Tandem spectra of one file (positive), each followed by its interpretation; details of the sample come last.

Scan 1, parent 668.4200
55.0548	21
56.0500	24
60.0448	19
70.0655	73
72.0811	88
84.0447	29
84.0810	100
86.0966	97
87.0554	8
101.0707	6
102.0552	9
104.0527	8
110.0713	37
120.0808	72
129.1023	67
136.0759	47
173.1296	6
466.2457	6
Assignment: Tentative composition C30H63NNaO13+. This ion alone may not settle the call. Estimated probability 0.70. RT = 4.7 min

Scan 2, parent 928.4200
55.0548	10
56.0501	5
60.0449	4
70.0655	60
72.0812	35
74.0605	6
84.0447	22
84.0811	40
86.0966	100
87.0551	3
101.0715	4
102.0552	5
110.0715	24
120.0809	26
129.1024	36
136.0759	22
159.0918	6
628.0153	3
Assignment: By mass alone: 129.1024 C6H13N2O+, 86.0966 C5H12N+, 84.0811 C5H10N+, 72.0812 C4H10N+, 70.0655 C4H8N+. No formula scored well. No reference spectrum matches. RT = 4.7 min

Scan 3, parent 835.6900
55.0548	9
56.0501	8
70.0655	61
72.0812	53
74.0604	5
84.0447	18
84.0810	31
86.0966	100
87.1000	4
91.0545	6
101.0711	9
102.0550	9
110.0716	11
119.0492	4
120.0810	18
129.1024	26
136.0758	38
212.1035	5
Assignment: By mass alone: 136.0758 C8H10NO+, 86.0966 C5H12N+, 84.0810 C5H10N+, 72.0812 C4H10N+, 70.0655 C4H8N+. No formula scored well. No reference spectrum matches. RT = 4.8 min

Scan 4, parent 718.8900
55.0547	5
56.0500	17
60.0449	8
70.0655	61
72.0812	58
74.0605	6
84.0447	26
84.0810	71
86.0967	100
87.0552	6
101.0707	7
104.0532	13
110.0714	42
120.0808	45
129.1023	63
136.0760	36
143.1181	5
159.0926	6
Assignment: By mass alone: 129.1023 C6H13N2O+, 86.0967 C5H12N+, 84.0810 C5H10N+, 72.0812 C4H10N+, 70.0655 C4H8N+. No formula scored well. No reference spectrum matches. RT = 4.8 min

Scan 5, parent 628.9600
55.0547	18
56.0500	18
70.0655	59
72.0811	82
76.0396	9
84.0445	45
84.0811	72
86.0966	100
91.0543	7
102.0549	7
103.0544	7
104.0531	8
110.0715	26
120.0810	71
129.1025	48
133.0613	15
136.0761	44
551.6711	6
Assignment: By mass alone: 120.0810 C8H10N+, 86.0966 C5H12N+, 84.0811 C5H10N+, 72.0811 C4H10N+, 70.0655 C4H8N+. No formula scored well. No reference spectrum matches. RT = 4.9 min

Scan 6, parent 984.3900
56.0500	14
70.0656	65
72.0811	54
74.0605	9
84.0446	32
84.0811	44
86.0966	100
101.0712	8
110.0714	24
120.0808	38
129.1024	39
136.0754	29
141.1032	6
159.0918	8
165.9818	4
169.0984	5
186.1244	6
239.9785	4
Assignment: By mass alone: 129.1024 C6H13N2O+, 86.0966 C5H12N+, 84.0811 C5H10N+, 72.0811 C4H10N+, 70.0656 C4H8N+. No formula scored well. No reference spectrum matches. RT = 5.0 min

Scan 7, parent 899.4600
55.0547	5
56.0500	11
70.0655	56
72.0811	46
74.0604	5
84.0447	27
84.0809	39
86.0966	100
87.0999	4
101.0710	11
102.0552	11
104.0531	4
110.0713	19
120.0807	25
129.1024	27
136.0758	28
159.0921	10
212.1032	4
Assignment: By mass alone: 136.0758 C8H10NO+, 86.0966 C5H12N+, 84.0809 C5H10N+, 72.0811 C4H10N+, 70.0655 C4H8N+. No formula scored well. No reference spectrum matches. RT = 5.2 min

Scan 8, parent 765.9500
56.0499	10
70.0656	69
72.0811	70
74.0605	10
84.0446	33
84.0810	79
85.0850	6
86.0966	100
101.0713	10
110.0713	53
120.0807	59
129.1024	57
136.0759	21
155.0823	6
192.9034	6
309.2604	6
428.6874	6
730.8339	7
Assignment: By mass alone: 120.0807 C8H10N+, 86.0966 C5H12N+, 84.0810 C5H10N+, 72.0811 C4H10N+, 70.0656 C4H8N+. No formula scored well. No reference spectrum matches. RT = 5.3 min

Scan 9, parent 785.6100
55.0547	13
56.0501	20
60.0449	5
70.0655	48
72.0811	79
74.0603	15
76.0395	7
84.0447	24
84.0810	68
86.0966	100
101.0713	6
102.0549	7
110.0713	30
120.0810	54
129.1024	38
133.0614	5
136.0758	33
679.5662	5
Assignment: By mass alone: 120.0810 C8H10N+, 86.0966 C5H12N+, 84.0810 C5H10N+, 72.0811 C4H10N+, 70.0655 C4H8N+. No formula scored well. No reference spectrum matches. RT = 5.4 min

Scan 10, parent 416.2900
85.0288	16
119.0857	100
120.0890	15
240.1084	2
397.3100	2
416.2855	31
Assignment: By mass alone: 119.0857 C9H11+, 85.0288 C4H5O2+. Ranked ion formulas (unconfirmed): C24H38N3O3+ (83% of fragment height). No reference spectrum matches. RT = 5.7 min

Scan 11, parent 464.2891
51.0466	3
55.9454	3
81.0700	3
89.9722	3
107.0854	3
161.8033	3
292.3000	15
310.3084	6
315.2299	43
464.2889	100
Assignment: By mass alone: 107.0854 C8H11+, 81.0700 C6H9+. No formula scored well. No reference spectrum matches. RT = 7.5 min

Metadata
Sample origin: Mus musculus
MS platform: Q Exactive
Study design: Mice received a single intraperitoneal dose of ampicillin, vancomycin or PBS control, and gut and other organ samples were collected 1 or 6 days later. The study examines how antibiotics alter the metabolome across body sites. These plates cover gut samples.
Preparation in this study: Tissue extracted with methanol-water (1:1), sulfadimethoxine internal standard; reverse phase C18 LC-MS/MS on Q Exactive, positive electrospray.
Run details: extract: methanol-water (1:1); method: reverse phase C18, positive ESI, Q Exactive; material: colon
Title: ABX 3D Mouse Plates 1-16
Accession: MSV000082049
